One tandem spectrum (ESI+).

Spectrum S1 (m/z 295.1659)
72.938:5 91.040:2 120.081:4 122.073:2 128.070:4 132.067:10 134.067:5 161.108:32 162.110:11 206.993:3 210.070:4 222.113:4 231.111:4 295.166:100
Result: By mass alone: 161.108 C10H13N2+, 128.070 C6H10NO2+, 120.081 C8H10N+.

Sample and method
Sample origin: Homo sapiens
Instrument: 6545 Q-TOF LC/MS
Study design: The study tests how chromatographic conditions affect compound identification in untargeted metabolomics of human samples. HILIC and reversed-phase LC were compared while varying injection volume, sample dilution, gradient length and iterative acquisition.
Dose: 15 uL injection
Title: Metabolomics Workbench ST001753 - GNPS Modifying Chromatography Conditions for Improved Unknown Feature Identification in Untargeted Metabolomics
